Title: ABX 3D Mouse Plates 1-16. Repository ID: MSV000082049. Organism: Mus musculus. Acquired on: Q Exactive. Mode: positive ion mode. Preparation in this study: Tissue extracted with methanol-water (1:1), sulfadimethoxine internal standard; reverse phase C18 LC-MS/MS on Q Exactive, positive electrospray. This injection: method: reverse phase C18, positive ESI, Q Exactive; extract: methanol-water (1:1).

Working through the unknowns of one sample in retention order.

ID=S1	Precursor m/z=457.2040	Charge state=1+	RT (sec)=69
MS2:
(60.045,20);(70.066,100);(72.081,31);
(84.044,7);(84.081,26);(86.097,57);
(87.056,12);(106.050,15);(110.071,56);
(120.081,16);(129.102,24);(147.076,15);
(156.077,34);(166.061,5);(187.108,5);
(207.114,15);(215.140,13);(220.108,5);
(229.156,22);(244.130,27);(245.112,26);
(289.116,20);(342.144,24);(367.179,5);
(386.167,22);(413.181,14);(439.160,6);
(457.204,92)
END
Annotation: C21H30N4NaO6+; most likely C21H30N4O6 as [M+Na]+. No structure assigned. Class: Polypeptides. Confidence 0.87.
Peak assignments: 60.045 = C2H6NO+; 70.066 = C4H8N+; 72.081 = C4H10N+; 84.044 = C4H6NO+; 84.081 = C5H10N+; 86.097 = C5H12N+; 87.056 = C3H7N2O+; 106.050 = C3H8NO3+; 110.071 = C5H8N3+; 120.081 = C8H10N+; 147.076 = C5H11N2O3+; 156.077 = C6H10N3O2+; 166.061 = C7H8N3O2+; 187.108 = C8H15N2O3+; 215.140 = C10H19N2O3+; 220.108 = C11H14N3O2+; 229.156 = C11H21N2O3+; 244.130 = C10H18N3O4+; 245.112 = C10H17N2O5+; 342.144 = C16H21N3NaO4+ loss of C5H9NO2; 457.204 = precursor
Possible structures for C21H30N4O6 [M+Na]+ (probability): CC(NC(=O)C1CCCN1C(=O)C(NC(=O)C(N)Cc1ccccc1)C(C)O)C(=O)O (in silico) (0.08); CC(NC(=O)C1CCCN1C(=O)C(Cc1ccccc1)NC(=O)C(N)C(C)O)C(=O)O (in silico) (0.05); something else (0.87)

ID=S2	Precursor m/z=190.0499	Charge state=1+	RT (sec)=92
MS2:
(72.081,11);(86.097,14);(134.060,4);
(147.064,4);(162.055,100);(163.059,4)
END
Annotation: [M+H]+ of C10H7NO3, probably Kynurenic acid, O=C(O)c1cc(=O)c2ccccc2[nH]1. Class: Quinolines and derivatives. Confidence 0.76.
Peak assignments: 134.060 = C8H8NO+ loss of C2O2; 162.055 = C9H8NO2+ loss of CO
Possible structures for C10H7NO3 [M+H]+ (probability): Kynurenic acid, O=C(O)c1cc(=O)c2ccccc2[nH]1 (0.76); 8-hydroxy-2-quinolinecarboxylic acid, O=C(O)c1ccc2cccc(O)c2n1 (0.05); something else (0.19)

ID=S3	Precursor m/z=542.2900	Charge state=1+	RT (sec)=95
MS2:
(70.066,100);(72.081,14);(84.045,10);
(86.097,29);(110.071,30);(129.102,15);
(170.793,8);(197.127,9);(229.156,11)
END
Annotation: By mass alone: 110.071 C5H8N3+, 86.097 C5H12N+, 84.045 C4H6NO+, 72.081 C4H10N+, 70.066 C4H8N+. Often a marker: 110.071 (histidine immonium), 86.097 (leucine or isoleucine immonium), 70.066 (proline immonium); isomers are possible.

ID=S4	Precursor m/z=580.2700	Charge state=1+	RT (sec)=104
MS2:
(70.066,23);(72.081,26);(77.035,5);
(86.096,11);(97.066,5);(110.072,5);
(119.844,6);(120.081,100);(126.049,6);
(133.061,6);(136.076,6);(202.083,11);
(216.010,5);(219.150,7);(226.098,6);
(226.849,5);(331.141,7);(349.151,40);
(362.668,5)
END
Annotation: By mass alone: 136.076 C8H10NO+, 120.081 C8H10N+, 86.096 C5H12N+, 72.081 C4H10N+, 70.066 C4H8N+. Often a marker: 120.081 (phenylalanine immonium), 70.066 (proline immonium); isomers are possible.

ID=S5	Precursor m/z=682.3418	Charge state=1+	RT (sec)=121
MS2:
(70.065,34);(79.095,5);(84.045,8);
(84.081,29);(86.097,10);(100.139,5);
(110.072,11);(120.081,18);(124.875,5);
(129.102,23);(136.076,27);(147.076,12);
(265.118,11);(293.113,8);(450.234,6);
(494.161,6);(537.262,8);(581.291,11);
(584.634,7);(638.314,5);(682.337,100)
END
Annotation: By mass alone: 147.076 C5H11N2O3+, 136.076 C8H10NO+, 120.081 C8H10N+, 110.072 C5H8N3+, 86.097 C5H12N+, 84.081 C5H10N+, 84.045 C4H6NO+, 70.065 C4H8N+. Often a marker: 136.076 (tyrosine immonium), 120.081 (phenylalanine immonium), 110.072 (histidine immonium); isomers are possible.

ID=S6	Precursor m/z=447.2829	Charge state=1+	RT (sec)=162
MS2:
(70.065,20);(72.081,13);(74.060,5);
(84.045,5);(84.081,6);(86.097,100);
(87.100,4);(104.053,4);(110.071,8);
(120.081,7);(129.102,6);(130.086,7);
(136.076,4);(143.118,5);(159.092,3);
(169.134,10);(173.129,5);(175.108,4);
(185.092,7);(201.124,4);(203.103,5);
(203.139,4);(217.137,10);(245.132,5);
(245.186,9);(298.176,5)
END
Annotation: C20H39N4O7+; most likely C20H38N4O7 as [M+H]+. No structure assigned. Confidence 0.84.
Peak assignments: 70.065 = C4H8N+; 72.081 = C4H10N+; 74.060 = C3H8NO+; 84.045 = C4H6NO+; 84.081 = C5H10N+; 86.097 = C5H12N+; 110.071 = C5H8N3+; 120.081 = C8H10N+; 130.086 = C6H12NO2+; 143.118 = C7H15N2O+; 169.134 = C9H17N2O+; 173.129 = C8H17N2O2+; 185.092 = C8H13N2O3+; 201.124 = C9H17N2O3+; 203.103 = C8H15N2O4+; 203.139 = C9H19N2O3+; 245.186 = C12H25N2O3+; 298.176 = C14H24N3O4+ loss of C6H15NO3

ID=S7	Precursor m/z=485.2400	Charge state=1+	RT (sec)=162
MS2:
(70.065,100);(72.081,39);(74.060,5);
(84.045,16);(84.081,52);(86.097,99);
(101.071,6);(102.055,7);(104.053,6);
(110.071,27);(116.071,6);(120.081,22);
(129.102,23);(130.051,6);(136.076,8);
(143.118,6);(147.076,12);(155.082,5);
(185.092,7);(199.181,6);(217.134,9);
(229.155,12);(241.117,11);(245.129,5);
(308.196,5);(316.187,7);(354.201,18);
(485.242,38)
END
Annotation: Best ion formula, uncertain: C23H34N4NaO6+. Another ion of the same compound would help confirm this. Confidence 0.53.
Peak assignments: 70.065 = C4H8N+; 72.081 = C4H10N+; 74.060 = C3H8NO+; 84.045 = C4H6NO+; 84.081 = C5H10N+; 86.097 = C5H12N+; 101.071 = C4H9N2O+; 102.055 = C4H8NO2+; 110.071 = C5H8N3+; 116.071 = C5H10NO2+; 120.081 = C8H10N+; 130.051 = C5H8NO3+; 136.076 = C8H10NO+; 143.118 = C7H15N2O+; 147.076 = C5H11N2O3+; 155.082 = C7H11N2O2+; 185.092 = C8H13N2O3+; 199.181 = C11H23N2O+; 217.134 = C13H17N2O+; 229.155 = C11H21N2O3+; 241.117 = C9H18N2NaO4+; 308.196 = C14H27N3NaO3+ loss of C9H7NO3; 316.187 = C14H26N3O5+ loss of C9H8NNaO; 354.201 = C15H29N3NaO5+ loss of C8H5NO; 485.242 = precursor

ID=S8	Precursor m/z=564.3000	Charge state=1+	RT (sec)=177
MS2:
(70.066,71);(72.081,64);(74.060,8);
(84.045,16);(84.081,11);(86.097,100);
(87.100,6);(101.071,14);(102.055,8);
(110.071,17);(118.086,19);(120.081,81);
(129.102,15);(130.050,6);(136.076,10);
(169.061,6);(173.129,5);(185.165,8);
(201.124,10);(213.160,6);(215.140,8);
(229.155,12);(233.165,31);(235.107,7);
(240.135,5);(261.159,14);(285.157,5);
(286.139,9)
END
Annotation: By mass alone: 169.061 C7H9N2O3+, 136.076 C8H10NO+, 130.050 C5H8NO3+, 120.081 C8H10N+, 118.086 C5H12NO2+, 110.071 C5H8N3+, 102.055 C4H8NO2+, 101.071 C4H9N2O+, 86.097 C5H12N+, 84.081 C5H10N+, 84.045 C4H6NO+, 74.060 C3H8NO+, 72.081 C4H10N+, 70.066 C4H8N+. Often a marker: 120.081 (phenylalanine immonium), 110.071 (histidine immonium), 86.097 (leucine or isoleucine immonium); isomers are possible.

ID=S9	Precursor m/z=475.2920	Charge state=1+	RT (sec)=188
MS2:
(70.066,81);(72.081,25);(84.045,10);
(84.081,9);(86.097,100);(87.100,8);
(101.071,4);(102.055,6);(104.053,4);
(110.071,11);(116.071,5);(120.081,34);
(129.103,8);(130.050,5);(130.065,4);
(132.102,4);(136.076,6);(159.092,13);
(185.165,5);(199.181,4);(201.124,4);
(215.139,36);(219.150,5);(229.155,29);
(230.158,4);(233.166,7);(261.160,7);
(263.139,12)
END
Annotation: Best ion formula, uncertain: C25H39N4O5+. The call may need more than this one scan. Confidence 0.72.
Peak assignments: 70.066 = C4H8N+; 72.081 = C4H10N+; 84.045 = C4H6NO+; 84.081 = C5H10N+; 86.097 = C5H12N+; 102.055 = C4H8NO2+; 110.071 = C5H8N3+; 116.071 = C5H10NO2+; 120.081 = C8H10N+; 130.050 = C5H8NO3+; 132.102 = C6H14NO2+; 136.076 = C8H10NO+; 159.092 = C10H11N2+; 185.165 = C10H21N2O+; 201.124 = C9H17N2O3+; 215.139 = C10H19N2O3+; 219.150 = C13H19N2O+; 229.155 = C11H21N2O3+; 233.166 = C14H21N2O+; 261.160 = C15H21N2O2+; 263.139 = C14H19N2O3+

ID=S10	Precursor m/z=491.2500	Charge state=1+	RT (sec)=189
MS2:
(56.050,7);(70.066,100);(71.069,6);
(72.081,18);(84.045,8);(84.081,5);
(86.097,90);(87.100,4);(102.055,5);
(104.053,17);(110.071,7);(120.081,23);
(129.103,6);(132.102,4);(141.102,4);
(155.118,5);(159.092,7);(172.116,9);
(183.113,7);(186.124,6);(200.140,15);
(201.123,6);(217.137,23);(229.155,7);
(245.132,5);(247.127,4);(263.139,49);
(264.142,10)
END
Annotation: C24H35N4O7+; most likely C24H34N4O7 as [M+H]+. No structure assigned. Confidence 0.84.
Peak assignments: 56.050 = C3H6N+; 70.066 = C4H8N+; 72.081 = C4H10N+; 84.045 = C4H6NO+; 84.081 = C5H10N+; 86.097 = C5H12N+; 102.055 = C4H8NO2+; 110.071 = C5H8N3+; 120.081 = C8H10N+; 141.102 = C7H13N2O+; 155.118 = C8H15N2O+; 159.092 = C10H11N2+; 183.113 = C9H15N2O2+; 186.124 = C8H16N3O2+; 200.140 = C9H18N3O2+; 201.123 = C9H17N2O3+; 229.155 = C11H21N2O3+; 245.132 = C19H17+; 263.139 = C14H19N2O3+
Possible structures for C24H34N4O7 [M+H]+ (probability): CCC(C)C(NC(=O)C(N)CC(=O)O)C(=O)N1CCCC1C(=O)NC(Cc1ccccc1)C(=O)O (0.07); CC(C)CC(N)C(=O)NC(CC(=O)O)C(=O)N1CCCC1C(=O)NC(Cc1ccccc1)C(=O)O (in silico) (0.03); something else (0.90)

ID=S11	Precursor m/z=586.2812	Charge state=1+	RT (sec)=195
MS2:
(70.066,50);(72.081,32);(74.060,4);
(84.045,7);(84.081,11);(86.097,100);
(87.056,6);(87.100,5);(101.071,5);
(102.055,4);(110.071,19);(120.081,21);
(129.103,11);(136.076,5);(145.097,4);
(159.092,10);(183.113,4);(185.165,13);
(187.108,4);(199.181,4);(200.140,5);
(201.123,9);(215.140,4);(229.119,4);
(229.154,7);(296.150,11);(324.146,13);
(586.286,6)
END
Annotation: By mass alone: 159.092 C10H11N2+, 120.081 C8H10N+, 110.071 C5H8N3+, 87.056 C3H7N2O+, 86.097 C5H12N+, 84.081 C5H10N+, 84.045 C4H6NO+, 72.081 C4H10N+, 70.066 C4H8N+. Often a marker: 120.081 (phenylalanine immonium), 110.071 (histidine immonium), 86.097 (leucine or isoleucine immonium); isomers are possible.

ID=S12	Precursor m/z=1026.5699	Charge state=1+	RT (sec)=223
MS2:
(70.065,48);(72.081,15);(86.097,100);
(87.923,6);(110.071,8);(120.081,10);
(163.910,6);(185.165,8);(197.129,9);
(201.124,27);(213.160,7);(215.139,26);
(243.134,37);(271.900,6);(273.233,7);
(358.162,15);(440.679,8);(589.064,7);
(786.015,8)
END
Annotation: By mass alone: 120.081 C8H10N+, 110.071 C5H8N3+, 86.097 C5H12N+, 72.081 C4H10N+, 70.065 C4H8N+. Often a marker: 86.097 (leucine or isoleucine immonium), 70.065 (proline immonium); isomers are possible.

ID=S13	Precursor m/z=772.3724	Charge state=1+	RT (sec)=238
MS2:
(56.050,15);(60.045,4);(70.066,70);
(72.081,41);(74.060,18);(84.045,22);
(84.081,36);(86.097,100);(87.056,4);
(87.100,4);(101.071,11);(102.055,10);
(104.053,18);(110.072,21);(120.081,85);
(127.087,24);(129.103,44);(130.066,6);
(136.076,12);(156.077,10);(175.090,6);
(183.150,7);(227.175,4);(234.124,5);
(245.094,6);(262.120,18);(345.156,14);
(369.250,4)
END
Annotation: C37H54N7O9S+; most likely C37H53N7O9S as [M+H]+. No structure assigned. Class: Carboxylic acids and derivatives. This scan alone may not settle the call. Confidence 0.82.
Peak assignments: 56.050 = C3H6N+; 60.045 = C2H6NO+; 70.066 = C4H8N+; 72.081 = C4H10N+; 74.060 = C3H8NO+; 84.045 = C4H6NO+; 84.081 = C5H10N+; 86.097 = C5H12N+; 101.071 = C4H9N2O+; 102.055 = C4H8NO2+; 104.053 = C4H10NS+; 110.072 = C5H8N3+; 120.081 = C8H10N+; 127.087 = C6H11N2O+; 130.066 = C9H8N+; 136.076 = C8H10NO+; 156.077 = C6H10N3O2+; 175.090 = C7H15N2OS+; 183.150 = C10H19N2O+; 227.175 = C12H23N2O2+; 234.124 = C12H16N3O2+; 262.120 = C13H16N3O3+

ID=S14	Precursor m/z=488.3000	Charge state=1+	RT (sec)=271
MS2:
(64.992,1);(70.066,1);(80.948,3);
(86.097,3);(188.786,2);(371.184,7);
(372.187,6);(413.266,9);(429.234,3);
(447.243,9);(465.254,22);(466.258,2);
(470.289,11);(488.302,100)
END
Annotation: The ion is C26H43NNaO6+. This scan alone may not settle the call.

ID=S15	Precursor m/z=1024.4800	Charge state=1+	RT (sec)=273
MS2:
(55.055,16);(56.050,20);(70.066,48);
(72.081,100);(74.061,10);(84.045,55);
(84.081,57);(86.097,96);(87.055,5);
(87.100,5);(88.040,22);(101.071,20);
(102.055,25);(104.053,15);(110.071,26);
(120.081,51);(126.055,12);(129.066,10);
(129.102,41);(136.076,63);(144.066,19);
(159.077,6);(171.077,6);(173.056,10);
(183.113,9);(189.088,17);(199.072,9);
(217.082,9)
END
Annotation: By mass alone: 173.056 C6H9N2O4+, 171.077 C7H11N2O3+, 144.066 C6H10NO3+, 136.076 C8H10NO+, 129.066 C5H9N2O2+, 126.055 C6H8NO2+, 120.081 C8H10N+, 110.071 C5H8N3+, 102.055 C4H8NO2+, 101.071 C4H9N2O+, 88.040 C3H6NO2+, 87.055 C3H7N2O+, 86.097 C5H12N+, 84.081 C5H10N+, 84.045 C4H6NO+, 74.061 C3H8NO+, 72.081 C4H10N+, 70.066 C4H8N+, 56.050 C3H6N+, 55.055 C4H7+. Often a marker: 136.076 (tyrosine immonium), 120.081 (phenylalanine immonium), 110.071 (histidine immonium); isomers are possible.

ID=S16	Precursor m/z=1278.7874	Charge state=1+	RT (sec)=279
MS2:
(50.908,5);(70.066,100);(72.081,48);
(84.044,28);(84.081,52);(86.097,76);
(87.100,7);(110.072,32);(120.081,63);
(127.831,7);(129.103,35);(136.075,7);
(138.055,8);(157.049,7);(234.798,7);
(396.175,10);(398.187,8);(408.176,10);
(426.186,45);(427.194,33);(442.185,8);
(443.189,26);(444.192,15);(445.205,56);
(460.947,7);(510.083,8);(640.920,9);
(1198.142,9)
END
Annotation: By mass alone: 120.081 C8H10N+, 110.072 C5H8N3+, 86.097 C5H12N+, 84.081 C5H10N+, 84.044 C4H6NO+, 72.081 C4H10N+, 70.066 C4H8N+. Often a marker: 120.081 (phenylalanine immonium), 110.072 (histidine immonium), 86.097 (leucine or isoleucine immonium); isomers are possible.

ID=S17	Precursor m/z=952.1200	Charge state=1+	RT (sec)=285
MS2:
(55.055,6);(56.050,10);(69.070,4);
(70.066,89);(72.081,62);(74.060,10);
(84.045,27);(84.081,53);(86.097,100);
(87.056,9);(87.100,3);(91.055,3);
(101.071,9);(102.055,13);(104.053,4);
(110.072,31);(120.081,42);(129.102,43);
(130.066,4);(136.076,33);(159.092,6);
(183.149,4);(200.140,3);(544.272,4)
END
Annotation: By mass alone: 159.092 C10H11N2+, 136.076 C8H10NO+, 120.081 C8H10N+, 110.072 C5H8N3+, 102.055 C4H8NO2+, 101.071 C4H9N2O+, 87.056 C3H7N2O+, 86.097 C5H12N+, 84.081 C5H10N+, 84.045 C4H6NO+, 74.060 C3H8NO+, 72.081 C4H10N+, 70.066 C4H8N+, 56.050 C3H6N+, 55.055 C4H7+. Often a marker: 136.076 (tyrosine immonium), 120.081 (phenylalanine immonium), 110.072 (histidine immonium); isomers are possible.

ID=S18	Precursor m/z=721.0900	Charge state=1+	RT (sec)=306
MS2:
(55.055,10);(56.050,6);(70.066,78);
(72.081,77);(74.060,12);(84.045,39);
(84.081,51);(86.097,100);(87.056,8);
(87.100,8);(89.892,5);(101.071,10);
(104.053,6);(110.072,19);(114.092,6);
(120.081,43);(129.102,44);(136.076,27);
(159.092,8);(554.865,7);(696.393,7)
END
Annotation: By mass alone: 159.092 C10H11N2+, 136.076 C8H10NO+, 120.081 C8H10N+, 101.071 C4H9N2O+, 87.056 C3H7N2O+, 86.097 C5H12N+, 84.081 C5H10N+, 84.045 C4H6NO+, 74.060 C3H8NO+, 72.081 C4H10N+, 70.066 C4H8N+, 56.050 C3H6N+, 55.055 C4H7+. Often a marker: 136.076 (tyrosine immonium), 120.081 (phenylalanine immonium), 86.097 (leucine or isoleucine immonium); isomers are possible.

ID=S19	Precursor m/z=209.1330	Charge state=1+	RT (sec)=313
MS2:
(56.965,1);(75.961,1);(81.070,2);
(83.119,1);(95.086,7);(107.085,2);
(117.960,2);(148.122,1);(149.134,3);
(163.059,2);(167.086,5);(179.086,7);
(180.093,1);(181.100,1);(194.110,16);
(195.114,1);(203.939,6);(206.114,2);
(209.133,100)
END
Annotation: Best ion formula, uncertain: C16H17+. Confidence 0.85.
Peak assignments: 81.070 = C6H9+ loss of C10H8; 95.086 = C7H11+ loss of C9H6; 107.085 = C8H11+ loss of C8H6; 167.086 = C13H11+ loss of C3H6; 179.086 = C14H11+ loss of C2H6; 194.110 = C15H14+•; 209.133 = precursor
